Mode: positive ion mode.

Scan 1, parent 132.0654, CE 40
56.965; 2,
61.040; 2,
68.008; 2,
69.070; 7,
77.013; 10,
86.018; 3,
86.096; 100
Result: Composition C5H10NO3+; not identified further. A better scan would help confirm this. Some main peaks are unassigned, so the spectrum may be mixed. The spectrum may be mixed. Retention time: 6.5 min.

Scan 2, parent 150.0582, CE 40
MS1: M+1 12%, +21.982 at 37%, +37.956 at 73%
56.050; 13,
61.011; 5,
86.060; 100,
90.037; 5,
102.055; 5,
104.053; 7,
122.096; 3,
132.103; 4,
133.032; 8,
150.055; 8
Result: Tentatively Methionine, CSCCC(N)C(=O)O (C5H11NO2S, [M+H]+). Retention time: 6.3 min.
Possible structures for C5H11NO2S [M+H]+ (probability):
  0.56 Methionine, CSCCC(N)C(=O)O
  0.44 something else
Peak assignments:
  133.032 C5H9O2S+ (NH3 lost)
  104.053 C4H10NS+ (CH2O2 lost)
  102.055 C4H8NO2+ (CH4S lost)
  90.037 C3H8NS+ (C2H4O2 lost)
  86.060 C4H8NO+ (CH4OS lost)
  61.011 C2H5S+ (C3H7NO2 lost)
  56.050 C3H6N+ (C2H6O2S lost)

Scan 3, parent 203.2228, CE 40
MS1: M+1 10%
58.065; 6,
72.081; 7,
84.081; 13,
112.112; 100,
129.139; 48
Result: Composition C10H27N4+; not identified further. Some main peaks are unassigned, so the spectrum may be mixed. Retention time: 6.7 min.

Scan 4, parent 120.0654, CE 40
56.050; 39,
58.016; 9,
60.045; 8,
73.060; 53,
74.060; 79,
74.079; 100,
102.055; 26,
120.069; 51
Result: Losses from the precursor: CH2O2 to 74.060, CH2O2 + H2O to 56.050. Low-mass fragments fit 102.055 C4H8NO2+, 74.060 C3H8NO+, 60.045 C2H6NO+, 56.050 C3H6N+. The spectrum may be mixed. Retention time: 6.4 min.

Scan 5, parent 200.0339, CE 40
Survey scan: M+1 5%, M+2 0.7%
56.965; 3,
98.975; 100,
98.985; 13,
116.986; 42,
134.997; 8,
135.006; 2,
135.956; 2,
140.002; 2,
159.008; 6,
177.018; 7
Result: Reads as calcium adduct ion (CaC5H10N3O3+). Retention time: 6.4 min.

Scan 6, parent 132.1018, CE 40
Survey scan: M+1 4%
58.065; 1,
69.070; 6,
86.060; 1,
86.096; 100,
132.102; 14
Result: [M+H]+ of C6H13NO2; a weak lead is Isoleucine, CCC(C)C(N)C(=O)O or something close to it. Retention time: 6.8 min.
Possible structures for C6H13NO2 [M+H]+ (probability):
  0.32 Isoleucine, CCC(C)C(N)C(=O)O
  0.09 Leucine, CC(C)CC(N)C(=O)O
  0.03 Norleucine, CCCCC(N)C(=O)O
  0.56 something else
Peak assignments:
  132.102 C6H14NO2+ (precursor)
  86.096 C5H12N+ (CH2O2 lost)
  69.070 C5H9+ (CH5NO2 lost)

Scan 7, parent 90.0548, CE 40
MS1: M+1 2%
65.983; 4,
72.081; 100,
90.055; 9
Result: Composition C3H8NO2+; not identified further. A better scan would help confirm this. Some main peaks are unassigned, so the spectrum may be mixed. Retention time: 6.4 min.

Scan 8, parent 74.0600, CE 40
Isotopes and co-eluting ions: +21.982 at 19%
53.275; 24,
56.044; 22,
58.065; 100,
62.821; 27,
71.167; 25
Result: Composition C3H8NO+; not identified further. A better scan would help confirm this. Retention time: 6.3 min.

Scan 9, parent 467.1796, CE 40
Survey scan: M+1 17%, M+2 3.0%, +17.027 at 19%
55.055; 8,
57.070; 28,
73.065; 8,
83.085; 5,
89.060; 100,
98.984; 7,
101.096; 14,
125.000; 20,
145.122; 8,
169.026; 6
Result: Likely formula C16H36O11P2 ([M+H]+, ion C16H37O11P2+). Retention time: 6.3 min.
Possible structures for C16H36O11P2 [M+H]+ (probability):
  0.20 CCCCOCCOCCOP(=O)(O)OP(=O)(O)OCCOCCOCCCC (in silico)
  0.80 something else
Peak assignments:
  169.026 C4H10O5P+
  145.122 C8H17O2+
  125.000 C2H6O4P+
  101.096 C6H13O+
  98.984 H4O4P+
  89.060 C4H9O2+
  83.085 C6H11+
  73.065 C4H9O+
  57.070 C4H9+
  55.055 C4H7+

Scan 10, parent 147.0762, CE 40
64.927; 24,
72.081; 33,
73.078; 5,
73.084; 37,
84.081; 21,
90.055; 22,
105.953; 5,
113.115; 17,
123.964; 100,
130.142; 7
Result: Composition C5H11N2O3+; not identified further. Some main peaks are unassigned, so the spectrum may be mixed. The spectrum may be mixed. Retention time: 6.3 min.

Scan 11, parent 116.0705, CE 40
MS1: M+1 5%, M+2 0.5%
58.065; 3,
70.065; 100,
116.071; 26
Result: Tentatively Proline, O=C(O)C1CCCN1 (C5H9NO2, [M+H]+). Retention time: 6.6 min.
Possible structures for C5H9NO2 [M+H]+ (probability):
  0.59 Proline, O=C(O)C1CCCN1
  0.41 something else
Peak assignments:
  116.071 C5H10NO2+ (precursor)
  70.065 C4H8N+ (CH2O2 lost)

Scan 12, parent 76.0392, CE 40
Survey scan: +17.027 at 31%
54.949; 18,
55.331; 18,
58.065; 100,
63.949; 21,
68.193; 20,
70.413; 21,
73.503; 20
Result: Composition C2H6NO2+; not identified further. Some main peaks are unassigned, so the spectrum may be mixed. Retention time: 6.5 min.

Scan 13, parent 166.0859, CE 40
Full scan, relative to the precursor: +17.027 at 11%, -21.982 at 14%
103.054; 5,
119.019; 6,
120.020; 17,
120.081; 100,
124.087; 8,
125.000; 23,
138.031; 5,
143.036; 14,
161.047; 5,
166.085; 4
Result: Likely formula C9H11NO2 ([M+H]+, ion C9H12NO2+). Retention time: 6.3 min.
Possible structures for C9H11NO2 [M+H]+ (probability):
  0.13 Phenylalanine, NC(Cc1ccccc1)C(=O)O
  0.87 something else
Peak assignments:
  166.085 C9H12NO2+ (precursor)
  120.081 C8H10N+ (CH2O2 lost)
  120.020 C7H4O2+•
  103.054 C8H7+ (CH5NO2 lost)

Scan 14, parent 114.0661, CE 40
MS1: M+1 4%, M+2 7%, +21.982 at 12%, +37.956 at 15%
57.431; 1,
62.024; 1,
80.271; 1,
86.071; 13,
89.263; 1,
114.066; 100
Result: Likely formula C4H7N3O ([M+H]+, ion C4H8N3O+). Retention time: 6.8 min.
Peak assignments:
  114.066 C4H8N3O+ (precursor)
  86.071 C3H8N3+ (CO lost)

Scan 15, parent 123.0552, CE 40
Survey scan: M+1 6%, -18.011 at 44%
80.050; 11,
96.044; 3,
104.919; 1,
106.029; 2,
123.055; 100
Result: Likely Nicotinamide, NC(=O)c1cccnc1 (C6H6N2O, [M+H]+). Class: Pyridines and derivatives. Retention time: 6.1 min.
Possible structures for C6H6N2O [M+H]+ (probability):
  0.87 Nicotinamide, NC(=O)c1cccnc1
  0.13 something else
Peak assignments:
  123.055 C6H7N2O+ (precursor)
  106.029 C6H4NO+ (NH3 lost)
  96.044 C5H6NO+ (HCN lost)
  80.050 C5H6N+ (HNCO lost)

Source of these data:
Organism or sample type: Mus musculus
Acquired on: Thermo Q Exactive Orbitrap
Study design: Tests whether myeloid arginase-1 activity drives arginine depletion in the pancreatic tumor microenvironment. Orthotopic pancreatic tumors were grown in myeloid Arg1 knockout mice versus floxed controls, or in mice given the arginase inhibitor CB-1158 versus vehicle. Amino acids in tumor interstitial fluid were measured.
Genotype: myeloid Arg1 knockout (LysM-Cre; Arg1fl/fl)
Material: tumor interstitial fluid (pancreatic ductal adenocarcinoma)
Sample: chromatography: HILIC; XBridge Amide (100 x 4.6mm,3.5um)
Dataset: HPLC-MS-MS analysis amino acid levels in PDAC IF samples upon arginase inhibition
